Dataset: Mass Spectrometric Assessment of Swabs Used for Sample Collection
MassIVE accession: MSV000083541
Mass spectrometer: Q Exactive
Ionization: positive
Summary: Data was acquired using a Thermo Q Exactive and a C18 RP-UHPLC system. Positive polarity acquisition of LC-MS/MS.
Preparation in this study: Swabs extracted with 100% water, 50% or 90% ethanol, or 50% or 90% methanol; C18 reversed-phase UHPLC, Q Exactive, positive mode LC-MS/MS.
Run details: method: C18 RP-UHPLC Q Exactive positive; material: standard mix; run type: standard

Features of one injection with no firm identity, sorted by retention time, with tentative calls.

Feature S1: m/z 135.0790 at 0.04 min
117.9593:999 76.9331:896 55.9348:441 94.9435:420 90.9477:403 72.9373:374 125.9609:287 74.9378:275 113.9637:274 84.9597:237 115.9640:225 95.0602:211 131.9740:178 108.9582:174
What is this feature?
Likely inorganic or metal-containing ion. (p = 0.80)

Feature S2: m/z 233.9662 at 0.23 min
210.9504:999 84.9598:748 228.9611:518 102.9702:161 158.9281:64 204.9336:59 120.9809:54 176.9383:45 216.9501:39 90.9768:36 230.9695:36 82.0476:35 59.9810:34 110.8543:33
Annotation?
Likely inorganic or metal-containing ion. (p = 0.80)

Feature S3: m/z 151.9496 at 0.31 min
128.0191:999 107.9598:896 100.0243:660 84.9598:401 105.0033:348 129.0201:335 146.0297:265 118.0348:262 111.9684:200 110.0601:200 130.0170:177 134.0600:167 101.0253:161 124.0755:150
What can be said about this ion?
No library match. Formula: undetermined. Mass differences fit CO2 to 107.9598.

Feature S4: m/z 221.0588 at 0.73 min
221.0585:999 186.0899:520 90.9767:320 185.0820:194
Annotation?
Ion C10H10ClN4+, likely [M+H]+ of C10H9ClN4; structure open. (p = 0.87).
Assigned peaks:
  185.0820 C10H9N4+ (loss of HCl)
  186.0899 C10H10N4+•
  221.0585 precursor
Chance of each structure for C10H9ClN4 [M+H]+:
  4-N-(6-chloropyridazin-3-yl)benzene-1,4-diamine, Nc1ccc(Nc2ccc(Cl)nn2)cc1, p=7%
  Nc1ccc(Nc2nccc(Cl)n2)cc1 (in silico), p=6%
  4-N-(5-chloropyrimidin-2-yl)benzene-1,4-diamine, Nc1ccc(Nc2ncc(Cl)cn2)cc1, p=6%
  other, p=81%

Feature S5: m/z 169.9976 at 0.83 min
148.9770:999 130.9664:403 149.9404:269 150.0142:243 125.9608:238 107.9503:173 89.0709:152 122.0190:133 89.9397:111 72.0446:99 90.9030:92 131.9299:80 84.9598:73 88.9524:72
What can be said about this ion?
Likely inorganic or metal-containing ion. (p = 0.80)

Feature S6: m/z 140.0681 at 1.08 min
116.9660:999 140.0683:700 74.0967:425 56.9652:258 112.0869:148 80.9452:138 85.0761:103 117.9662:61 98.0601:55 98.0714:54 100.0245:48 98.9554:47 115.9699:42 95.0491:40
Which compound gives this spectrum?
Tentative composition C5H11NNaO2+. This spectrum alone may not be enough to confirm it. Much of the strong signal is not assigned to this ion.

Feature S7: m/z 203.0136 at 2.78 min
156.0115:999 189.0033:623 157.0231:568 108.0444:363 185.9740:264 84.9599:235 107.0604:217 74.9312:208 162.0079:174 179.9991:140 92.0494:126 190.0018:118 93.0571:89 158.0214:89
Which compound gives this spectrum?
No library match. Formula: undetermined.

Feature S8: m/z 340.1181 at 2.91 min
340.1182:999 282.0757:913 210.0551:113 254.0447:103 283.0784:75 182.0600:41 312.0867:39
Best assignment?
Tentative composition C19H18NO5+. (p = 0.73).
Assigned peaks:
  182.0600 C12H8NO+
  210.0551 C13H8NO2+
  254.0447 C14H8NO4+ (loss of C5H10O)
  282.0757 C16H12NO4+ (loss of C3H6O)
  312.0867 C17H14NO5+ (loss of C2H4)
  340.1182 precursor

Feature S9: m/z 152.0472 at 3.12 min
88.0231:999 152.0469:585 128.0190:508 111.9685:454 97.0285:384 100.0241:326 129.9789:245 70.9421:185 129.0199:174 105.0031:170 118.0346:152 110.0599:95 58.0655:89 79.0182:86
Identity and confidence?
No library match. Formula: undetermined.

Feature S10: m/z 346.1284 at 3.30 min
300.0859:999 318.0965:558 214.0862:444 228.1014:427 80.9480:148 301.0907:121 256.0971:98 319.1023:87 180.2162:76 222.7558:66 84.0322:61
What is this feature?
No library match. Formula candidates: C18H20NO6+, score 0.86. Under C18H20NO6+: fragments: 318.0965 C16H16NO6+, 300.0859 C16H14NO5+, 256.0971 C15H14NO3+, 228.1014 C14H14NO2+, 214.0862 C13H12NO2+. Mass differences fit C2H4 to 318.0965, C2H6O to 300.0859, C5H8O4 to 214.0862.

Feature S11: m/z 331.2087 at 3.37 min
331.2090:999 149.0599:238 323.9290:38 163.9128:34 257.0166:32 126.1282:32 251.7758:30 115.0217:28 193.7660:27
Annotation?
Tentative composition C15H32NaO6+. This ion alone may not settle the call.

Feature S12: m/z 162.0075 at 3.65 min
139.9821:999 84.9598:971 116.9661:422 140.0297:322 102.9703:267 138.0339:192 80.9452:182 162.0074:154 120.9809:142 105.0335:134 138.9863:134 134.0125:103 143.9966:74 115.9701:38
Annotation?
Likely inorganic or metal-containing ion. (p = 0.80)

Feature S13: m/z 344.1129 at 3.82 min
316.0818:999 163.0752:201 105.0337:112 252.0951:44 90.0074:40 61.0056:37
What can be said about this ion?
Ion C18H18NO6+, likely [M+H]+ of C18H17NO6; structure open. (p = 0.73).
Assigned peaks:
  105.0337 C7H5O+
  163.0752 C10H11O2+
  316.0818 C16H14NO6+ (loss of C2H4)

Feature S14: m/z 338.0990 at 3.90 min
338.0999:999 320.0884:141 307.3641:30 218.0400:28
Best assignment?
Ion C17H17NNaO5+, likely [M+Na]+ of C17H17NO5; structure open. This ion alone may not settle the call. (p = 0.78).
Assigned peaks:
  320.0884 C17H15NNaO4+ (loss of H2O)
  338.0999 precursor

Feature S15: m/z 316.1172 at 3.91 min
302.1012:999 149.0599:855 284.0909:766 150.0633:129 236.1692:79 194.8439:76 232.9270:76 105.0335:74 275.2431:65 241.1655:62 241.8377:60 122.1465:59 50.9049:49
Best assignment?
Ion C17H18NO5+, likely [M+H]+ of C17H17NO5; structure open. (p = 0.82).
Assigned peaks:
  105.0335 C7H5O+
  149.0599 C9H9O2+
  284.0909 C16H14NO4+ (loss of CH4O)
  302.1012 C16H16NO5+ (loss of CH2)

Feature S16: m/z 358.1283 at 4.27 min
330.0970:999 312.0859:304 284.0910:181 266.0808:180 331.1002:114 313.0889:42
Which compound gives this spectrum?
Ion C19H20NO6+, likely [M+H]+ of C19H19NO6; structure open. (p = 0.88).
Assigned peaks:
  266.0808 C16H12NO3+ (loss of C3H8O3)
  284.0910 C16H14NO4+ (loss of C3H6O2)
  312.0859 C17H14NO5+ (loss of C2H6O)
  330.0970 C17H16NO6+ (loss of C2H4)
Chance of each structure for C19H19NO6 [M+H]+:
  CCOC(=O)c1cn2c(cc1=O)-c1cc3c(cc1CC2)OCC(O)CO3, p=10%
  other, p=90%

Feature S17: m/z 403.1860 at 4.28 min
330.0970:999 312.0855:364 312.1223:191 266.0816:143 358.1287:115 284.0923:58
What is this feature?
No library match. Formula: undetermined. Mass differences fit C2H7N to 358.1287, C3H9NO2 to 312.1223.

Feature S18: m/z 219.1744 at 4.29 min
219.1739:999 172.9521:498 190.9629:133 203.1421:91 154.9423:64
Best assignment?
Tentative composition C15H23O+.

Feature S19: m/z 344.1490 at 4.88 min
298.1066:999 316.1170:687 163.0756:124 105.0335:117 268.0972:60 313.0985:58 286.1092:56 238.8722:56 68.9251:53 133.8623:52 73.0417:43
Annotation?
Ion C19H22NO5+, likely [M+H]+ of C19H21NO5; structure open. (p = 0.81).
Assigned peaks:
  105.0335 C7H5O+
  163.0756 C10H11O2+
  268.0972 C16H14NO3+ (loss of C3H8O2)
  286.1092 C16H16NO4+ (loss of C3H6O)
  298.1066 C17H16NO4+ (loss of C2H6O)
  316.1170 C17H18NO5+ (loss of C2H4)

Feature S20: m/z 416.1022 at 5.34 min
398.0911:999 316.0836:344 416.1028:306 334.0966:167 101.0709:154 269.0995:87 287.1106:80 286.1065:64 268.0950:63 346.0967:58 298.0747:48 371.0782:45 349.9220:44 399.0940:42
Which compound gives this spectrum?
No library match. Formula: undetermined. Mass differences fit H2O to 398.0911.

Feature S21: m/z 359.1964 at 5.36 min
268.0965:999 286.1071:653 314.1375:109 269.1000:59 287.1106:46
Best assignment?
Tentative composition C20H27N2O4+. Much of the strong signal is not assigned to this ion.

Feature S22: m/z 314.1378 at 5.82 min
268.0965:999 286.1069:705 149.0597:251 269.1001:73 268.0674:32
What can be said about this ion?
Likely Coumarin 314, CCOC(=O)c1cc2cc3c4c(c2oc1=O)CCCN4CCC3 or a close isomer (C18H19NO4, [M+H]+). (p = 0.84).
Assigned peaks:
  149.0597 C9H9O2+
  268.0965 C16H14NO3+ (loss of C2H6O)
  286.1069 C16H16NO4+ (loss of C2H4)
Chance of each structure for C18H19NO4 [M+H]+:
  Coumarin 314, CCOC(=O)c1cc2cc3c4c(c2oc1=O)CCCN4CCC3, p=48%
  other, p=52%

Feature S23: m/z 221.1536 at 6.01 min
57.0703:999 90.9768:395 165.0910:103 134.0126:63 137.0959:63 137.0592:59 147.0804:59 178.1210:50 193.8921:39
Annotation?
[M+H]+ of C14H20O2, probably 2,6-Di-tert-butyl-1,4-benzoquinone, CC(C)(C)C1=CC(=O)C=C(C(C)(C)C)C1=O. Class: Prenol lipids. (p = 0.80).
Assigned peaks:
  57.0703 C4H9+ from *C(C)(C)C
  137.0592 C8H9O2+ (loss of C6H12)
  137.0959 C9H13O+ (loss of C5H8O)
  147.0804 C10H11O+ (loss of C4H10O)
  165.0910 C10H13O2+ from *C1=CC(=O)C=C(C(C)(C)C)C1=O
Chance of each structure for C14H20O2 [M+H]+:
  2,6-Di-tert-butyl-1,4-benzoquinone, CC(C)(C)C1=CC(=O)C=C(C(C)(C)C)C1=O, p=80%
  CC(C)(C)C1=CC(=O)C(C(C)(C)C)=CC1=O, p=8%
  other, p=12%

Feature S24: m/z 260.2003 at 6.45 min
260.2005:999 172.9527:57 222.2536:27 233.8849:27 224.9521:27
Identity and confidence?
Tentative composition C17H26NO+.

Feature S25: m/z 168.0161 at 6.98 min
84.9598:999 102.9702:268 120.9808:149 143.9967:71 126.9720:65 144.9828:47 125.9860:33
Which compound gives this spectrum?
Likely inorganic or metal-containing ion. (p = 0.80)

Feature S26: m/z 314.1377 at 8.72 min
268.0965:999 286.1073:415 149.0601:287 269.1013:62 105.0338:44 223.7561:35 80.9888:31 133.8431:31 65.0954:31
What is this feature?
Likely Coumarin 314, CCOC(=O)c1cc2cc3c4c(c2oc1=O)CCCN4CCC3 or a close isomer (C18H19NO4, [M+H]+). Class: Coumarins and derivatives. (p = 0.84).
Assigned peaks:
  105.0338 C7H5O+
  149.0601 C9H9O2+
  268.0965 C16H14NO3+ (loss of C2H6O)
  286.1073 C16H16NO4+ (loss of C2H4)
Chance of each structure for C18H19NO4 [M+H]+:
  Coumarin 314, CCOC(=O)c1cc2cc3c4c(c2oc1=O)CCCN4CCC3, p=48%
  other, p=52%

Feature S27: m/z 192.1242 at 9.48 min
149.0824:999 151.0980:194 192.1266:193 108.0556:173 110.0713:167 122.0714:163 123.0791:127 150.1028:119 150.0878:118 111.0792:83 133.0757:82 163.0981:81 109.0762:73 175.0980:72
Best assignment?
Tentative composition C9H14N5+. (p = 0.88).
Assigned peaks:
  108.0556 C5H6N3+ (loss of C4H8N2)
  109.0762 C6H9N2+ (loss of C3H5N3)
  110.0713 C5H8N3+ (loss of C4H6N2)
  122.0714 C6H8N3+ (loss of C3H6N2)
  123.0791 C6H9N3+•
  133.0757 C8H9N2+ (loss of CH5N3)
  149.0824 C7H9N4+ (loss of C2H5N)
  150.1028 C8H12N3+ (loss of CH2N2)
  151.0980 C7H11N4+ (loss of C2H3N)
  163.0981 C8H11N4+ (loss of CH3N)
  175.0980 C9H11N4+ (loss of NH3)
  192.1266 precursor
